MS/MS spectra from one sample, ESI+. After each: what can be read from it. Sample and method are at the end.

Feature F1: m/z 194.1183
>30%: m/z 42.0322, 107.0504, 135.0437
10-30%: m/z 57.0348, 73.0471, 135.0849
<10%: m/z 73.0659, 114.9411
Tentative composition C11H16NO2+. Observed at 7 s.

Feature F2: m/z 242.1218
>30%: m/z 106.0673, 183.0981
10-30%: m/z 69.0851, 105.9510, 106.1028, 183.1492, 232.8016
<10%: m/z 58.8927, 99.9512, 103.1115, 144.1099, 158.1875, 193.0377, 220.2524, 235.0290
Composition C12H20NO2S+; not identified further. This scan alone may not settle the call. Much of the strong signal is not assigned to this ion. Observed at 19 s.

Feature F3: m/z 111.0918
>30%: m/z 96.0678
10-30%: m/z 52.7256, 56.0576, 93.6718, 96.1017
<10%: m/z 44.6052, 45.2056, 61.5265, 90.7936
Composition C6H11N2+; not identified further. Confidence 0.97. Observed at 21 s.

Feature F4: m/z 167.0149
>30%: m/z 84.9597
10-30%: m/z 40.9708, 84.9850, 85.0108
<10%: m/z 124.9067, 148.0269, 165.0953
Reads as inorganic or metal-containing ion. Confidence 0.65. Observed at 22 s.

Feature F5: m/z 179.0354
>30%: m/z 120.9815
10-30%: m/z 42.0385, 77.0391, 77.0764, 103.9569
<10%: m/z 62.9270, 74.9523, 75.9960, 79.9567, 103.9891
Reads as inorganic or metal-containing ion. Confidence 0.65. Observed at 24 s.

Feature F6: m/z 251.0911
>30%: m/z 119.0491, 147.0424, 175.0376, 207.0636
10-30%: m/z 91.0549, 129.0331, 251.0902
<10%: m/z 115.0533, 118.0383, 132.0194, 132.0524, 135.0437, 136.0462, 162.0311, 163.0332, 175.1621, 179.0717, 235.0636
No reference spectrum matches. No confident formula. Precursor loses C5H8O4 to 119.0491. By mass alone: 115.0533 C9H7+. Observed at 30 s.

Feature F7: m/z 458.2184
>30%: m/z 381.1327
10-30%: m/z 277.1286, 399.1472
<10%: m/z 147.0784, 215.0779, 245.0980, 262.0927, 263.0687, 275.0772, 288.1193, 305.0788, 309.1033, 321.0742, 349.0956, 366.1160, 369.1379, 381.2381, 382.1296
Peaks explained: 381.1327 C22H21O6+, 277.1286 C12H21O7+. Tentative composition C25H32NO7+. Confidence 0.59. Observed at 32 s.

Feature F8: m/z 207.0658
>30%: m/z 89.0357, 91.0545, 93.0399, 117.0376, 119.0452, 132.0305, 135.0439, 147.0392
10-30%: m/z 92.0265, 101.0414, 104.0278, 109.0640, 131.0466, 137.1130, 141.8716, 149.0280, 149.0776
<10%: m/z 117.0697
Fragment formulas: 135.0439 C8H7O2+, 91.0545 C7H7+. Composition C11H11O4+; not identified further. Much of the strong signal is not assigned to this ion. Observed at 32 s.

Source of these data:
Organism: Arabidopsis thaliana
Study design: Arabidopsis lines carrying introduced genes (lines 111 and 133) are compared with wild-type control plants by untargeted metabolomics and lipidomics.
Method: Q-TOF positive MS/MS
Genotype: transgenic line 133 (introduced gene)
Dataset: Metabolomics Workbench ST000320 - GNPS - Single treatment gene impact on Arabidopsis metabolites
Tags: Metabolomics Workbench, ST000320, Metabolomics
